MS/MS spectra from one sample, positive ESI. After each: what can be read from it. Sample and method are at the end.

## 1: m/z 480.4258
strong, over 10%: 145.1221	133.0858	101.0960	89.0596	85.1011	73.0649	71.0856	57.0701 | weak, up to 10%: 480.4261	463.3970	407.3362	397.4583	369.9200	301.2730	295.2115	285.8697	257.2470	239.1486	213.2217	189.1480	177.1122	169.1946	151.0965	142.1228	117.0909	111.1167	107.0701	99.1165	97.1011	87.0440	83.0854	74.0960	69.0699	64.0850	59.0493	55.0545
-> [M+NH4]+ of C26H54O6; a weak lead is CCCCCCCCCCCCOCCOCCOCCOCCOCCOCCCC or something close to it. Confidence 0.69. Elutes at 13.5 min.
Ranked candidates for C26H54O6 [M+NH4]+: CCCCCCCCCCCCOCCOCCOCCOCCOCCOCCCC: 0.69 | none of these: 0.31
Peak assignments: 55.0545 = C4H7+ | 57.0701 = C4H9+ | 71.0856 = C5H11+ | 73.0649 = C4H9O+ | 83.0854 = C6H11+ | 85.1011 = C6H13+ | 87.0440 = C4H7O2+ | 101.0960 = C6H13O+ | 107.0701 = C4H11O3+ | 117.0909 = C6H13O2+ | 145.1221 = C8H17O2+ | 189.1480 = C10H21O3+ | 239.1486 = C10H23O6+ | 257.2470 = C16H33O2+ | 295.2115 = C14H31O6+ | 463.3970 = C26H55O6+ (loss of NH3) | 480.4261 = C26H58NO6+ (precursor)

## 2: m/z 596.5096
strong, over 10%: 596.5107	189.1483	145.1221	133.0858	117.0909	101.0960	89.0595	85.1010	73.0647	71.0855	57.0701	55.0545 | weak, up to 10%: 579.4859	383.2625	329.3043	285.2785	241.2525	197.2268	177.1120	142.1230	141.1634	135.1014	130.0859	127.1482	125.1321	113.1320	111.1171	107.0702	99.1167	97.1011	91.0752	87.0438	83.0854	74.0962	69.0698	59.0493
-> Likely formula C32H66O8 ([M+NH4]+, ion C32H70NO8+). Class: Organooxygen compounds. Confidence 0.83. Elutes at 13.7 min.
Ranked candidates for C32H66O8 [M+NH4]+: CCCCCCCCCCCCCCCCCCOCCOCCOCCOCCOCCOCCOCCO: 0.49 | none of these: 0.51
Peak assignments: 55.0545 = C4H7+ | 57.0701 = C4H9+ | 71.0855 = C5H11+ | 73.0647 = C4H9O+ | 83.0854 = C6H11+ | 85.1010 = C6H13+ | 97.1011 = C7H13+ | 101.0960 = C6H13O+ | 107.0702 = C4H11O3+ | 117.0909 = C6H13O2+ | 145.1221 = C8H17O2+ | 189.1483 = C10H21O3+ | 285.2785 = C18H37O2+ | 596.5107 = C32H70NO8+ (precursor)

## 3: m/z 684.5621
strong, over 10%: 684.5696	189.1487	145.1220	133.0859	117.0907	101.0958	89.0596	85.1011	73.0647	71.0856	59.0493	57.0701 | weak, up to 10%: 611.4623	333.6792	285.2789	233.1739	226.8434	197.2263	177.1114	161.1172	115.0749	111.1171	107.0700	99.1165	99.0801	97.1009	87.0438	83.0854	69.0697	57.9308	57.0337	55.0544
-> [M+NH4]+ of C36H74O10; a weak lead is CCCCCCCCCCCCCCCCCCOCCOCCOCCOCCOCCOCCOCCOCCOCCO or something close to it. Confidence 0.58. Elutes at 13.6 min.
Ranked candidates for C36H74O10 [M+NH4]+: CCCCCCCCCCCCCCCCCCOCCOCCOCCOCCOCCOCCOCCOCCOCCO: 0.58 | none of these: 0.42
Peak assignments: 55.0544 = C4H7+ | 57.0337 = C3H5O+ | 57.0701 = C4H9+ | 59.0493 = C3H7O+ | 71.0856 = C5H11+ | 73.0647 = C4H9O+ | 83.0854 = C6H11+ | 85.1011 = C6H13+ | 87.0438 = C4H7O2+ | 97.1009 = C7H13+ | 99.1165 = C7H15+ | 101.0958 = C6H13O+ | 115.0749 = C6H11O2+ | 117.0907 = C6H13O2+ | 145.1220 = C8H17O2+ | 189.1487 = C10H21O3+ | 285.2789 = C18H37O2+

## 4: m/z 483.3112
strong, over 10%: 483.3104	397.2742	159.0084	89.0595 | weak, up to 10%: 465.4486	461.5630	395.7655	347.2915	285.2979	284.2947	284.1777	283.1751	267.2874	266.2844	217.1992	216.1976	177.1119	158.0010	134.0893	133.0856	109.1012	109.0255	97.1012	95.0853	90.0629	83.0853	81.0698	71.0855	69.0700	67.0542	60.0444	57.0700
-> Best ion formula, uncertain: C25H48NaO5S+. Confidence 0.78. Elutes at 13.5 min.
Peak assignments: 109.0255 = C4H6NaO2+ | 159.0084 = C4H8NaO3S+ | 483.3104 = C25H48NaO5S+ (precursor)

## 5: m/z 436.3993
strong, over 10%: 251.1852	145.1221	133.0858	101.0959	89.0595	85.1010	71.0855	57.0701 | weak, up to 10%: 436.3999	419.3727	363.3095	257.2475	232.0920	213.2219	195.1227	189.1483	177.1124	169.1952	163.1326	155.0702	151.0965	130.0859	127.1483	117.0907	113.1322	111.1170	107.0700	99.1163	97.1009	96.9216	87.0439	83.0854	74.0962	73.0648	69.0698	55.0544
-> [M+NH4]+ of C24H50O5; a weak lead is 1-[2-[2-[2-(2-butoxyethoxy)ethoxy]ethoxy]ethoxy]dodecane, CCCCCCCCCCCCOCCOCCOCCOCCOCCCC or something close to it. Class: Organooxygen compounds. Confidence 0.66. Elutes at 13.3 min.
Ranked candidates for C24H50O5 [M+NH4]+: 1-[2-[2-[2-(2-butoxyethoxy)ethoxy]ethoxy]ethoxy]dodecane, CCCCCCCCCCCCOCCOCCOCCOCCOCCCC: 0.66 | none of these: 0.34
Peak assignments: 55.0544 = C4H7+ | 57.0701 = C4H9+ | 71.0855 = C5H11+ | 73.0648 = C4H9O+ | 83.0854 = C6H11+ | 85.1010 = C6H13+ | 97.1009 = C7H13+ | 101.0959 = C6H13O+ | 107.0700 = C4H11O3+ | 145.1221 = C8H17O2+ | 195.1227 = C8H19O5+ | 251.1852 = C12H27O5+ | 363.3095 = C20H43O5+ (loss of C4H11N) | 436.3999 = C24H54NO5+ (precursor)

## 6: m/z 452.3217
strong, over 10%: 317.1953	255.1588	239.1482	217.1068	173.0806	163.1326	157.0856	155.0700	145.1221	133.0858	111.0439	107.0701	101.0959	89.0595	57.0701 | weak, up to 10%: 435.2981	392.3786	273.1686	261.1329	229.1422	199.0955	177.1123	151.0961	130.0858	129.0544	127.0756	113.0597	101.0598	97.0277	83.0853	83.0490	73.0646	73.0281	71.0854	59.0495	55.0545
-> [M+NH4]+ of C22H42O8, probably Bis[2-(2-butoxyethoxy)ethyl] hexandioate, CCCCOCCOCCOC(=O)CCCCC(=O)OCCOCCOCCCC. Confidence 0.71. Elutes at 13.5 min.
Ranked candidates for C22H42O8 [M+NH4]+: Bis[2-(2-butoxyethoxy)ethyl] hexandioate, CCCCOCCOCCOC(=O)CCCCC(=O)OCCOCCOCCCC: 0.71 | none of these: 0.29
Peak assignments: 55.0545 = C4H7+ | 57.0701 = C4H9+ (*CCCC) | 83.0853 = C6H11+ | 89.0595 = C4H9O2+ | 101.0959 = C6H13O+ (*CCOCCCC) | 107.0701 = C4H11O3+ | 111.0439 = C6H7O2+ | 133.0858 = C6H13O3+ | 145.1221 = C8H17O2+ (*CCOCCOCCCC) | 155.0700 = C8H11O3+ | 157.0856 = C8H13O3+ | 163.1326 = C8H19O3+ (*OCCOCCOCCCC) | 173.0806 = C8H13O4+ | 217.1068 = C10H17O5+ | 239.1482 = C10H23O6+

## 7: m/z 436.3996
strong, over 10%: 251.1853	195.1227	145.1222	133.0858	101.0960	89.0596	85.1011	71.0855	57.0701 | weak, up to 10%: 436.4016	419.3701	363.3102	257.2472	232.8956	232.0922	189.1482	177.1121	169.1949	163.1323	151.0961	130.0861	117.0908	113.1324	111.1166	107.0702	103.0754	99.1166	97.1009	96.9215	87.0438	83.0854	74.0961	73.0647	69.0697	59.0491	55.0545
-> [M+NH4]+ of C24H50O5; a weak lead is 1-[2-[2-[2-(2-butoxyethoxy)ethoxy]ethoxy]ethoxy]dodecane, CCCCCCCCCCCCOCCOCCOCCOCCOCCCC or something close to it. Class: Organooxygen compounds. Confidence 0.66. Elutes at 13.9 min.
Ranked candidates for C24H50O5 [M+NH4]+: 1-[2-[2-[2-(2-butoxyethoxy)ethoxy]ethoxy]ethoxy]dodecane, CCCCCCCCCCCCOCCOCCOCCOCCOCCCC: 0.66 | none of these: 0.34
Peak assignments: 55.0545 = C4H7+ | 57.0701 = C4H9+ | 71.0855 = C5H11+ | 73.0647 = C4H9O+ | 83.0854 = C6H11+ | 85.1011 = C6H13+ | 99.1166 = C7H15+ | 101.0960 = C6H13O+ | 107.0702 = C4H11O3+ | 145.1222 = C8H17O2+ | 195.1227 = C8H19O5+ | 251.1853 = C12H27O5+ | 363.3102 = C20H43O5+ (loss of C4H11N) | 419.3701 = C24H51O5+ (loss of NH3) | 436.4016 = C24H54NO5+ (precursor)

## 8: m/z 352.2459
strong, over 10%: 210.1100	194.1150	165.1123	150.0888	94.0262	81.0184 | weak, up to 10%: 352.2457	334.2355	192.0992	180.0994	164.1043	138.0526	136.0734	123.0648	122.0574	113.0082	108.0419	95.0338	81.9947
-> Likely formula C18H35NO4 ([M+Na]+, ion C18H35NNaO4+). Confidence 0.78. Elutes at 13.4 min.
Ranked candidates for C18H35NO4 [M+Na]+: CCCCCCCCC1OOC(CCCCCCCC(N)=O)O1 (in silico): 0.19 | none of these: 0.81
Peak assignments: 81.0184 = CH5O4+ | 94.0262 = C3H5NNaO+ | 108.0419 = C4H7NNaO+ | 150.0888 = C7H13NNaO+ | 165.1123 = C7H17O4+ | 180.0994 = C8H15NNaO2+ | 194.1150 = C9H17NNaO2+ | 210.1100 = C9H17NNaO3+ | 352.2457 = C18H35NNaO4+ (precursor)

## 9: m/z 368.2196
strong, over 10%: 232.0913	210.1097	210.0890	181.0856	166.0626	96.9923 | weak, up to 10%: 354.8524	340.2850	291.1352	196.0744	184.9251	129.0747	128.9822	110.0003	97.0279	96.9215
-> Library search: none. Candidate ion formulas, none certain: C16H35NO6P+ (score 0.15, explains 72%). Elutes at 13.9 min.

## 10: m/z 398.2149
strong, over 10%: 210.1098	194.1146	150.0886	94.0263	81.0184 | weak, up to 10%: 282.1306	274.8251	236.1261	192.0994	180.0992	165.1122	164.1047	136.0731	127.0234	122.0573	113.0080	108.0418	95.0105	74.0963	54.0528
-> Best ion formula, uncertain: C18H33NNaO7+. Another ion of the same compound would help confirm this. Confidence 0.61. Elutes at 13.7 min.
Peak assignments: 81.0184 = CH5O4+ | 94.0263 = C3H5NNaO+ | 108.0418 = C4H7NNaO+ | 113.0080 = CH5O6+ | 122.0573 = C5H9NNaO+ | 136.0731 = C6H11NNaO+ | 150.0886 = C7H13NNaO+ | 164.1047 = C8H15NNaO+ | 165.1122 = C7H17O4+ | 180.0992 = C8H15NNaO2+ | 192.0994 = C9H15NNaO2+ | 194.1146 = C9H17NNaO2+ | 210.1098 = C9H17NNaO3+ | 236.1261 = C11H19NNaO3+ | 282.1306 = C12H21NNaO5+

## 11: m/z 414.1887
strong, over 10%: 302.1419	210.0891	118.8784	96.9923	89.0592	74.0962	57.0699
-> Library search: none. Candidate ion formulas, none certain: C16H33NO9P+ (score 0.53, explains 88%). Top candidate: [M+H]+ of C16H32NO9P. Under C16H33NO9P+: fragment formulas: 210.0891 C7H17NO4P+, 96.9923 C4HO3+, 89.0592 C4H9O2+, 74.0962 C4H12N+, 57.0699 C4H9+. Elutes at 13.8 min.

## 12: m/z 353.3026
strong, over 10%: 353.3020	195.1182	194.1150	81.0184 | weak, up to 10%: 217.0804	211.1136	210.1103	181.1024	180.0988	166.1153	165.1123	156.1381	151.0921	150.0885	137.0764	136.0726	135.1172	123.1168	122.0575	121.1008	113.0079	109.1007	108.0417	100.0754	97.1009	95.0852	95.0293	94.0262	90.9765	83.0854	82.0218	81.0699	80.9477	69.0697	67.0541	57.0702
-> Best ion formula, uncertain: C20H42NaO3+. Another ion of the same compound would help confirm this. Elutes at 13.5 min.

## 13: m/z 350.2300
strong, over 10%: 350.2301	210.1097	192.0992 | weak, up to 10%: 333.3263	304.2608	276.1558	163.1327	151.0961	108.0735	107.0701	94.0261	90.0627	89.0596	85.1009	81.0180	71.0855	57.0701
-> Likely formula C18H33NO4 ([M+Na]+, ion C18H33NNaO4+). Confidence 0.77. Elutes at 13.3 min.
Peak assignments: 151.0961 = C6H15O4+ | 192.0992 = C9H15NNaO2+ | 210.1097 = C9H17NNaO3+ | 350.2301 = C18H33NNaO4+ (precursor)

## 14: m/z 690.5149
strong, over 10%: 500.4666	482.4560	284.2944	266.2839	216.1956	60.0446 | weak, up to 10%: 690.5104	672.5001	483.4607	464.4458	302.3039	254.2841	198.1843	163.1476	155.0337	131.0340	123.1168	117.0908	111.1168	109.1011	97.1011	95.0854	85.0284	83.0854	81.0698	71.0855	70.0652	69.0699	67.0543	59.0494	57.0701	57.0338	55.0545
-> Probably HexCer 31:1;O4, C37H71NO10, as [M+H]+. Confidence 0.80. Elutes at 13.5 min.
Peak assignments: 59.0494 = C3H7O+ | 60.0446 = C2H6NO+ | 67.0543 = C5H7+ | 81.0698 = C6H9+ | 83.0854 = C6H11+ | 95.0854 = C7H11+ | 97.1011 = C7H13+ | 216.1956 = C12H26NO2+ | 254.2841 = C17H36N+ | 266.2839 = C18H36N+ | 284.2944 = C18H38NO+ | 464.4458 = C30H58NO2+ | 482.4560 = C30H60NO3+ | 500.4666 = C30H62NO4+ | 690.5104 = C37H72NO10+ (precursor)

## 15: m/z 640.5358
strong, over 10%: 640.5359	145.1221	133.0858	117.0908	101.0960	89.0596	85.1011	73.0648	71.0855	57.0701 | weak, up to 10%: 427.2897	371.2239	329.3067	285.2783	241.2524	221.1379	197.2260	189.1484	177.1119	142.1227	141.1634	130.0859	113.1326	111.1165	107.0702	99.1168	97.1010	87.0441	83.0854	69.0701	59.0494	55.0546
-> [M+NH4]+ of C34H70O9; a weak lead is CCCCCCCCCCCCCCCCCCOCCOCCOCCOCCOCCOCCOCCOCCO or something close to it. Confidence 0.53. Elutes at 13.6 min.
Ranked candidates for C34H70O9 [M+NH4]+: CCCCCCCCCCCCCCCCCCOCCOCCOCCOCCOCCOCCOCCOCCO: 0.42 | none of these: 0.58
Peak assignments: 55.0546 = C4H7+ | 57.0701 = C4H9+ | 59.0494 = C3H7O+ | 71.0855 = C5H11+ | 73.0648 = C4H9O+ | 83.0854 = C6H11+ | 85.1011 = C6H13+ | 87.0441 = C4H7O2+ | 97.1010 = C7H13+ | 101.0960 = C6H13O+ | 117.0908 = C6H13O2+ | 145.1221 = C8H17O2+ | 189.1484 = C10H21O3+ | 285.2783 = C18H37O2+ | 640.5359 = C34H74NO9+ (precursor)

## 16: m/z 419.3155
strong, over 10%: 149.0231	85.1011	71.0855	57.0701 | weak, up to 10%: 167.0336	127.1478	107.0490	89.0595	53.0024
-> Likely formula C26H42O4 ([M+H]+, ion C26H43O4+). Class: Benzene and substituted derivatives. Confidence 0.98. Elutes at 13.6 min.
Ranked candidates for C26H42O4 [M+H]+: Diisononyl phthalate, CC(C)CCCCCCOC(=O)c1ccccc1C(=O)OCCCCCCC(C)C: 0.30 | Bis(3,5,5-trimethylhexyl) phthalate, CC(CCOC(=O)c1ccccc1C(=O)OCCC(C)CC(C)(C)C)CC(C)(C)C: 0.05 | bis(2,4-dimethylheptyl) benzene-1,2-dicarboxylate, CCCC(C)CC(C)COC(=O)c1ccccc1C(=O)OCC(C)CC(C)CCC: 0.03 | none of these: 0.62
Peak assignments: 57.0701 = C4H9+ | 71.0855 = C5H11+ | 85.1011 = C6H13+ | 127.1478 = C9H19+ | 149.0231 = C8H5O3+

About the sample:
Source given for the study: environmental samples
Sample: method: laboratory 16; material: algae extract 5% in marine DOM; extract: PPL solid-phase extraction
Project: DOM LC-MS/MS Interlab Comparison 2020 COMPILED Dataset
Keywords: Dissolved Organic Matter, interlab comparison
